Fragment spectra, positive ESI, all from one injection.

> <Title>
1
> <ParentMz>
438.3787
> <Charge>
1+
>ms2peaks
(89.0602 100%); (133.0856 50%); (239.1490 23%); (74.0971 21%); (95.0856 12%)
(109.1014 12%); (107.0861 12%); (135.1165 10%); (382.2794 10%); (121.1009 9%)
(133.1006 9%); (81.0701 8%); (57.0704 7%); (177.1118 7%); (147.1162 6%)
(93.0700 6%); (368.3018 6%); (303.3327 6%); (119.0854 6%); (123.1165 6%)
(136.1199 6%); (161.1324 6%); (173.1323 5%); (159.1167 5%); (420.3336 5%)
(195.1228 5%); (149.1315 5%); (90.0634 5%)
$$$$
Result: Composition C23H52NO6+; not identified further. This scan alone may not settle the call. Estimated probability 0.95. Eluted at 10.5 min.
Assigned peaks: m/z 57.0704 C4H9+; m/z 81.0701 C6H9+; m/z 93.0700 C7H9+; m/z 95.0856 C7H11+; m/z 107.0861 C8H11+; m/z 109.1014 C8H13+; m/z 119.0854 C9H11+; m/z 121.1009 C9H13+; m/z 123.1165 C9H15+; m/z 133.1006 C10H13+; m/z 135.1165 C10H15+; m/z 147.1162 C11H15+; m/z 159.1167 C12H15+; m/z 161.1324 C12H17+; m/z 173.1323 C13H17+; m/z 195.1228 C8H19O5+; m/z 239.1490 C10H23O6+

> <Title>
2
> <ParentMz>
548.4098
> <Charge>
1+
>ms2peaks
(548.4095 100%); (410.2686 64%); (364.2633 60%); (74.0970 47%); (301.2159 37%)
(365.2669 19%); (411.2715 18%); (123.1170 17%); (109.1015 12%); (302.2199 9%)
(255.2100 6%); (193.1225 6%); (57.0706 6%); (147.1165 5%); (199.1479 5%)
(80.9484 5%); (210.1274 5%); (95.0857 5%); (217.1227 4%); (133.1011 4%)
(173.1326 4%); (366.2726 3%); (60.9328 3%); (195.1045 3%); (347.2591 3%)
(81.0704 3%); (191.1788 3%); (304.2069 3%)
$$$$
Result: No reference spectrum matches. Formula: undetermined. Small ions: 173.1326 C13H17+, 133.1011 C10H13+, 123.1170 C9H15+, 109.1015 C8H13+, 95.0857 C7H11+. Eluted at 10.6 min.

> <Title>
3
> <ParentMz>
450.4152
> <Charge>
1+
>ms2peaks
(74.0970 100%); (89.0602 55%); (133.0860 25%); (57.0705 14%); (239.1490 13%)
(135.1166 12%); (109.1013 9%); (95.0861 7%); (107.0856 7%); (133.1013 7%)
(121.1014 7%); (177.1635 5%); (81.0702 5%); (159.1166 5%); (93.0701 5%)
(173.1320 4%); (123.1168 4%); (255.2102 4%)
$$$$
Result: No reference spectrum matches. Formula: undetermined. Small ions: 135.1166 C10H15+, 133.1013 C10H13+, 133.0860 C6H13O3+, 121.1014 C9H13+, 109.1013 C8H13+, 107.0856 C8H11+, 95.0861 C7H11+, 89.0602 C4H9O2+, 81.0702 C6H9+. Eluted at 10.5 min.

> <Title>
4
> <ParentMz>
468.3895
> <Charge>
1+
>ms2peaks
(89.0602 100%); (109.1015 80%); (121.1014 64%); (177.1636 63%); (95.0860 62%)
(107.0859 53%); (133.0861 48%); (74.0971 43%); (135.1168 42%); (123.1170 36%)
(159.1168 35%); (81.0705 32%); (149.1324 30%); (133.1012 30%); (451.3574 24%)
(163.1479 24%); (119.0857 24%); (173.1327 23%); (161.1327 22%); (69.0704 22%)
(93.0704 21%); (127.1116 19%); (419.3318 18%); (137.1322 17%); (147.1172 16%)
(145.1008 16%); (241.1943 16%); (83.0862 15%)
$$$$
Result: Tentative composition C24H54NO7+. This scan alone may not settle the call. Estimated probability 0.76. Eluted at 10.6 min.
Assigned peaks: m/z 69.0704 C5H9+; m/z 81.0705 C6H9+; m/z 83.0862 C6H11+; m/z 93.0704 C7H9+; m/z 95.0860 C7H11+; m/z 107.0859 C8H11+; m/z 109.1015 C8H13+; m/z 119.0857 C9H11+; m/z 121.1014 C9H13+; m/z 123.1170 C9H15+; m/z 127.1116 C8H15O+; m/z 133.1012 C10H13+; m/z 135.1168 C10H15+; m/z 137.1322 C10H17+; m/z 145.1008 C11H13+; m/z 147.1172 C11H15+; m/z 149.1324 C11H17+; m/z 159.1168 C12H15+; m/z 161.1327 C12H17+; m/z 163.1479 C12H19+; m/z 173.1327 C13H17+; m/z 177.1636 C13H21+

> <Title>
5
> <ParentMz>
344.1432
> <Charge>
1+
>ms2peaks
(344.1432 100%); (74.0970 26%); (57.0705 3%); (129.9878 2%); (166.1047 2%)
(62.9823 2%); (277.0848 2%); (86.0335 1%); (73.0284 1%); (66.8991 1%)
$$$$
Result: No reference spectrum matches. Formula candidates: C26H18N+ (33% of fragment height); C18H22N3O2S+ (50% of fragment height). Small ions: 74.0970 C4H12N+. Eluted at 10.6 min.

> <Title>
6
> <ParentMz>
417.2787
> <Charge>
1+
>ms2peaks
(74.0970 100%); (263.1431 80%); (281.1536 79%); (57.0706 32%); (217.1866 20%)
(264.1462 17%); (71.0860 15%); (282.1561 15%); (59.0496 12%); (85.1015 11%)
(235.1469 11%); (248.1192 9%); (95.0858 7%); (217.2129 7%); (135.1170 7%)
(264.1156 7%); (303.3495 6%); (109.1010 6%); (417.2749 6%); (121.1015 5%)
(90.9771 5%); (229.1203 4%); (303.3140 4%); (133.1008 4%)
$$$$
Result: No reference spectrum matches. Formula: undetermined. Small ions: 135.1170 C10H15+, 121.1015 C9H13+, 109.1010 C8H13+, 95.0858 C7H11+, 85.1015 C6H13+, 71.0860 C5H11+, 59.0496 C3H7O+. Eluted at 10.6 min.

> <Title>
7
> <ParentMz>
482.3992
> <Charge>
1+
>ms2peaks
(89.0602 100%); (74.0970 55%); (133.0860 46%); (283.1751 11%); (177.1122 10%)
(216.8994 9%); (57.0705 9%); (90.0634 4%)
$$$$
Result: Composition C32H52NO2+; not identified further. This scan alone may not settle the call. Estimated probability 0.93. Eluted at 10.6 min.
Assigned peaks: m/z 57.0705 C4H9+; m/z 74.0970 C4H12N+

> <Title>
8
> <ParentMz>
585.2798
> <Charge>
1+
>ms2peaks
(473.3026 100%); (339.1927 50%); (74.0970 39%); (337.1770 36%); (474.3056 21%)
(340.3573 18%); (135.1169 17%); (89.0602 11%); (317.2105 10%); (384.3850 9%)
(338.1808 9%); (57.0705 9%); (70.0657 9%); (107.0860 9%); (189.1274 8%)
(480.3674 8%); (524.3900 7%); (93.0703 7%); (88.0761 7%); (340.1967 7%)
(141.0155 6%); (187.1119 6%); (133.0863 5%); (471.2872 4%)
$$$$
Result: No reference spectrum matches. Formula: undetermined. Small ions: 135.1169 C10H15+, 107.0860 C8H11+, 93.0703 C7H9+, 89.0602 C4H9O2+, 88.0761 C4H10NO+. Eluted at 10.5 min.

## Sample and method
Source given for the study: environmental samples
MS platform: Q Exactive HF
Study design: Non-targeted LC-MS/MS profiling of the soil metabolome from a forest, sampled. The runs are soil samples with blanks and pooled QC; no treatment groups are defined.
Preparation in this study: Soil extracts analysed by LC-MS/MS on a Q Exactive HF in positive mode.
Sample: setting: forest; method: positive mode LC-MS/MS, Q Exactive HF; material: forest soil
Title: Tuebingen Forest Soil Meta-Metabolome
Tags: Soil, Meta-Metabolome
